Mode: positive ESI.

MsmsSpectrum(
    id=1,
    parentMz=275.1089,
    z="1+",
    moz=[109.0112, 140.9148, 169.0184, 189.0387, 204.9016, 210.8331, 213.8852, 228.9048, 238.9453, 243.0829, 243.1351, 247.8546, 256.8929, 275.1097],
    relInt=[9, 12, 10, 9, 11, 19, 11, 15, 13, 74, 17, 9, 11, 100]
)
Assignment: Losses from the precursor: CH4O to 243.0829. RT 5.7 min.

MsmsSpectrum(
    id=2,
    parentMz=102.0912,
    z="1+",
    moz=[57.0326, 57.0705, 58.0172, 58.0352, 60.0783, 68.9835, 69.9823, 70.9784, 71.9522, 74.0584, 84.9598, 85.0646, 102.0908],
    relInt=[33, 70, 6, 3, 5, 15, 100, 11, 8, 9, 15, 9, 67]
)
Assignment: The ion is C5H12NO+. RT 5.9 min.

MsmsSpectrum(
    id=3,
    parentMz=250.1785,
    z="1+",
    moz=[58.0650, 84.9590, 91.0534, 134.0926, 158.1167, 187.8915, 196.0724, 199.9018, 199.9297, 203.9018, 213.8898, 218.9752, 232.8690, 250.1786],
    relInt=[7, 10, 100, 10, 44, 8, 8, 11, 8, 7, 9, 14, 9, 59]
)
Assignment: Best ion formula, uncertain: C15H24NO2+. RT 6.0 min.
Peaks:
- 58.0650: C3H8N+
- 91.0534: C7H7+
- 158.1167: C8H16NO2+
- 250.1786: C15H24NO2+ (precursor)

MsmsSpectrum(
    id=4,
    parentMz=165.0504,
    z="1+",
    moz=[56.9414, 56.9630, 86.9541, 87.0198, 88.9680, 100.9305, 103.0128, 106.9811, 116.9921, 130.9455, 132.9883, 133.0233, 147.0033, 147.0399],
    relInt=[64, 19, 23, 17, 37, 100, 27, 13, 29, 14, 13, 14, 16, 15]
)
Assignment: Losses from the precursor: H2O to 147.0399, CH4O to 133.0233. RT 5.9 min.

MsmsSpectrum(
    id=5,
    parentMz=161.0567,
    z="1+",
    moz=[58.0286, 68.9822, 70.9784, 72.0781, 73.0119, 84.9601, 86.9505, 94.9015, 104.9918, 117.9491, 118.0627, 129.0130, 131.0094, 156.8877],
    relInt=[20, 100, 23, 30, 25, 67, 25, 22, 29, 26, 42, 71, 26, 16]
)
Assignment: No confident match or formula. RT 6.1 min.

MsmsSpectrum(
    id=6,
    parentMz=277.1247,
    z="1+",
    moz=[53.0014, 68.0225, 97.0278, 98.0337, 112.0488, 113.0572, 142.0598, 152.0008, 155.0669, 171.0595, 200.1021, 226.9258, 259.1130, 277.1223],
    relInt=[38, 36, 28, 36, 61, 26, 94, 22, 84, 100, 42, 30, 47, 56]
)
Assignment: Losses from the precursor: H2O to 259.1130. RT 6.0 min.

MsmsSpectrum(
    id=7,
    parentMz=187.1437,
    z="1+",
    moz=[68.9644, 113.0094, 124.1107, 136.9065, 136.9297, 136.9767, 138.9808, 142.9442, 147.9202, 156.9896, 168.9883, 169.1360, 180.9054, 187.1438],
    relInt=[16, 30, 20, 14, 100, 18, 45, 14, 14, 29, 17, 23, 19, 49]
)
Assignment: Best ion formula, uncertain: C9H19N2O2+. Some main peaks are unassigned, so the spectrum may be mixed. RT 5.9 min.

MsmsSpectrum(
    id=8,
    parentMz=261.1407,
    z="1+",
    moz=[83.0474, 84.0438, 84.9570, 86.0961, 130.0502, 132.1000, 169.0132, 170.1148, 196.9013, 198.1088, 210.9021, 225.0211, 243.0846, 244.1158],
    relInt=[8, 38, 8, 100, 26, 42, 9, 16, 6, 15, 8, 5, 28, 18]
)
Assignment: Unassigned. RT 5.9 min.

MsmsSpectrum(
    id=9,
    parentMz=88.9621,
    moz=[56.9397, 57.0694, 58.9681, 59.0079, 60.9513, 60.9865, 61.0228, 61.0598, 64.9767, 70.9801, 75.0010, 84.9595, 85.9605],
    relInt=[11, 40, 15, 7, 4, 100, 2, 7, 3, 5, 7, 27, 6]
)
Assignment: Reads as inorganic or metal-containing ion. RT 5.7 min.

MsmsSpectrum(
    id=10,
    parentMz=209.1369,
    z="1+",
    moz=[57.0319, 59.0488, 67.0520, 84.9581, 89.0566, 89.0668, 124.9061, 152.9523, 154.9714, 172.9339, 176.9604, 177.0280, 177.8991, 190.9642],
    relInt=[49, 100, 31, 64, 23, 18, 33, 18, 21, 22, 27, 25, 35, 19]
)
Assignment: Best ion formula, uncertain: C9H21O5+. A better scan would help confirm this. Some main peaks are unassigned, so the spectrum may be mixed. RT 6.2 min.

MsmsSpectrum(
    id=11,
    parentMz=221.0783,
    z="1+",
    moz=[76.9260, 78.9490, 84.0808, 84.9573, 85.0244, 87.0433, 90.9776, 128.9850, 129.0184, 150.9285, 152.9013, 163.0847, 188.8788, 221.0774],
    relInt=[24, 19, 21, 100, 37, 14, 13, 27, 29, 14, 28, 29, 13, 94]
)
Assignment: No annotation. RT 6.1 min.

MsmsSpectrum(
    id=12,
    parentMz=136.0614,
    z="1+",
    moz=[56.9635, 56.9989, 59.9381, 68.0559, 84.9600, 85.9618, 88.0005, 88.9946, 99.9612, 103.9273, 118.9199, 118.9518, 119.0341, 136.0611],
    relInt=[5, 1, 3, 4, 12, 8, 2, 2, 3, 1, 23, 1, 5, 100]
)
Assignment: The ion is C5H6N5+. RT 5.7 min.

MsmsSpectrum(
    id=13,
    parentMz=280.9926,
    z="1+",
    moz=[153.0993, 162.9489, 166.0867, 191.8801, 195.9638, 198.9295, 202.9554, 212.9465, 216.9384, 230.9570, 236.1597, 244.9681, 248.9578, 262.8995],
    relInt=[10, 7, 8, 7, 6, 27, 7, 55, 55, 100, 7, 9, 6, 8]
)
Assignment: Reads as inorganic or metal-containing ion. RT 6.1 min.

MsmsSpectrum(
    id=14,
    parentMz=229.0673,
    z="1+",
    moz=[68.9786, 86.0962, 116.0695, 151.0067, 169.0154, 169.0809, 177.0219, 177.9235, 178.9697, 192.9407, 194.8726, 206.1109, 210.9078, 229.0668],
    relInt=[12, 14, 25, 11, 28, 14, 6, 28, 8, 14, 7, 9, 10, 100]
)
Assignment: Unassigned. RT 5.9 min.

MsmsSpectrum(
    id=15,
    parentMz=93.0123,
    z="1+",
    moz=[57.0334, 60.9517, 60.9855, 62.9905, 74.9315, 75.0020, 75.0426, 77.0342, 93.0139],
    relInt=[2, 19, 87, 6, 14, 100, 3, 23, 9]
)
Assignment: Losses from the precursor: H2O to 75.0020, CH4O to 60.9855. RT 6.2 min.

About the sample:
Organism or sample type: Mus musculus
MS platform: 6545 Q-TOF LC/MS
Latitude and longitude as deposited: 40.00 N, 83.02 W
Health: ARDS model
Treatment: sham (no EV treatment)
Material: bronchoalveolar lavage fluid
Extract: chloroform-methanol-water (1:3:1)
Project: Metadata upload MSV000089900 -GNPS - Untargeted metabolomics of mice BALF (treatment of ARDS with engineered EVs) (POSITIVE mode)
Tags: BALF, Mouse, ARDS, Extracellular vesicles
MassIVE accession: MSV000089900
